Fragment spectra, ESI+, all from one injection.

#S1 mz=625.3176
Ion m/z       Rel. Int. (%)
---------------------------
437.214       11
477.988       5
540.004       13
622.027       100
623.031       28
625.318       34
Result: Best ion formula, uncertain: C30H50NaO12+. This ion alone may not settle the call. Some main peaks are unassigned, so the spectrum may be mixed. Eluted at 5.8 min.

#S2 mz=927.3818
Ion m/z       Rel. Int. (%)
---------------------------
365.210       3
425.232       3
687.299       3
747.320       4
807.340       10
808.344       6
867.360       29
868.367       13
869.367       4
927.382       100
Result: Losses from the precursor: C2H4O2 to 867.360, C6H12O6 to 747.320. No confident formula. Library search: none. Eluted at 5.9 min.

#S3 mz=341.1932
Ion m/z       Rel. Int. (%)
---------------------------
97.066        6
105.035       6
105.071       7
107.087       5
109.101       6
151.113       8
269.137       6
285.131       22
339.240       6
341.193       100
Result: Losses from the precursor: C4H8 to 285.131. Low-mass fragments fit 107.087 C8H11+. Candidate ion formulas, none certain: C18H29O6+, score 0.12. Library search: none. Eluted at 5.9 min.

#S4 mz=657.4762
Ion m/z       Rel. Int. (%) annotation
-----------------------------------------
99.082        9             C6H11O+
115.075       8             C6H11O2+
117.092       100           C6H13O2+
118.094       13
175.132       49            C9H19O3+
227.127       14            C12H19O4+
233.175       13            C12H25O4+
311.125       10
359.141       7
369.195       9
Result: Likely PPG (11), CC(O)COC(C)COC(C)COC(C)COC(C)COC(C)COC(C)COC(C)COC(C)COC(C)COC(C)CO (C33H68O12, [M+H]+). Class: Organooxygen compounds. This scan alone may not settle the call. (p = 0.77). Eluted at 6.0 min.
Possible structures for C33H68O12 [M+H]+ (probability): PPG (11), CC(O)COC(C)COC(C)COC(C)COC(C)COC(C)COC(C)COC(C)COC(C)COC(C)COC(C)CO: 0.77; other: 0.23

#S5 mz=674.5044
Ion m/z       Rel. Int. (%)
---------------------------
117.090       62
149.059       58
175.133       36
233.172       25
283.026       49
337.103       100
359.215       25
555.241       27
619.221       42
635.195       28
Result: Best ion formula, uncertain: C33H72NO12+. This ion alone may not settle the call. Eluted at 6.0 min.

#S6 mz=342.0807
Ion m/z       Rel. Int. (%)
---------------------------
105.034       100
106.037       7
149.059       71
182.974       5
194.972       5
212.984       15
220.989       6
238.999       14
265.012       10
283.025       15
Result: Probably not a sample metabolite as such: calcium adduct ion, CaC17H19N2OCl+. (p = 0.55). Eluted at 6.0 min.

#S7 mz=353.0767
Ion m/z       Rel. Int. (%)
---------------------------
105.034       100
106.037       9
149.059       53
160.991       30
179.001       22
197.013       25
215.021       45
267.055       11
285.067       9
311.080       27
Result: Likely Diethylene glycol dibenzoate, O=C(OCCOCCOC(=O)c1ccccc1)c1ccccc1 (C18H18O5, [M+K]+). Eluted at 6.1 min.

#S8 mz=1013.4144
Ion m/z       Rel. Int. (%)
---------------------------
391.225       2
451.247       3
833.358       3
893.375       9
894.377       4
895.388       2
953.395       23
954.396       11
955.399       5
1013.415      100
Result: Losses from the precursor: C2H4O2 to 953.395, C6H12O6 to 833.358. No confident formula. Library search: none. Eluted at 6.1 min.

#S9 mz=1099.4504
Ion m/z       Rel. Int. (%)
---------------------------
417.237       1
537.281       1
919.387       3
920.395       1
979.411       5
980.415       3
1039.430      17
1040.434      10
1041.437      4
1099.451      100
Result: Losses from the precursor: C2H4O2 to 1039.430, C6H12O6 to 919.387. No confident formula. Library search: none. Eluted at 6.2 min.

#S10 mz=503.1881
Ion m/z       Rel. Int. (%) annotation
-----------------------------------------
105.033       13            C7H5O+
149.059       100           C9H9O2+
150.063       11
193.085       4             C11H13O3+
Result: Ion formula C26H31O10+; adduct and structure open. This scan alone may not settle the call. (p = 0.90). Eluted at 6.2 min.

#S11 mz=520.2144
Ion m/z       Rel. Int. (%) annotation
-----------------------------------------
105.034       11            C7H5O+
149.059       100           C9H9O2+
150.062       8
193.085       8             C11H13O3+
337.124       4
Result: Ion C26H34NO10+, likely [M+NH4]+ of C26H30O10; structure open. This scan alone may not settle the call. (p = 0.86). Eluted at 6.2 min.
Possible structures for C26H30O10 [M+NH4]+ (probability): O=C(CCC(=O)OCCOCCOC(=O)c1ccccc1)OCCOCCOC(=O)c1ccccc1 (in silico): 0.19; other: 0.81

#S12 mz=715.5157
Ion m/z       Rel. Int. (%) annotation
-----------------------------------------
99.081        12            C6H11O+
115.076       11            C6H11O2+
117.091       100           C6H13O2+
157.101       8             C12H13+
175.132       52            C9H19O3+
233.172       19
239.082       10
295.143       7             C12H23O8+
337.102       21
713.417       15
Result: [M+H]+ of C36H74O13; a weak lead is PPG (12), CC(O)COC(C)COC(C)COC(C)COC(C)COC(C)COC(C)COC(C)COC(C)COC(C)COC(C)COC(C)CO or something close to it. (p = 0.53). Eluted at 6.3 min.
Possible structures for C36H74O13 [M+H]+ (probability): PPG (12), CC(O)COC(C)COC(C)COC(C)COC(C)COC(C)COC(C)COC(C)COC(C)COC(C)COC(C)COC(C)CO: 0.37; other: 0.63

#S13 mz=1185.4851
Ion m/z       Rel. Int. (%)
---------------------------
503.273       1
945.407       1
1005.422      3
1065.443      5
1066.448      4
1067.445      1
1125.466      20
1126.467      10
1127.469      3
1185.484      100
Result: Losses from the precursor: C2H4O2 to 1125.466, C6H12O6 to 1005.422. No confident formula. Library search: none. Eluted at 6.3 min.

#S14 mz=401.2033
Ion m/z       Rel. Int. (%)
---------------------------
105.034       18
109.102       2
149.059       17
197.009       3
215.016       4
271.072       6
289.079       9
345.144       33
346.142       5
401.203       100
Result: Losses from the precursor: C4H8 to 345.144. Low-mass fragments fit 109.102 C8H13+. No confident formula. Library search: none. Eluted at 6.4 min.

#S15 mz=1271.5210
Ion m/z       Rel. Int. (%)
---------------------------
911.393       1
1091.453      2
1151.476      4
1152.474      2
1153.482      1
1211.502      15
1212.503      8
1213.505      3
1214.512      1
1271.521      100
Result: Losses from the precursor: C2H4O2 to 1211.502, C6H12O6 to 1091.453. No confident formula. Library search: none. Eluted at 6.4 min.

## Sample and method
Instrument: maXis
Material: swab
Dataset: International Space Station Swab Testing - Maxis
Repository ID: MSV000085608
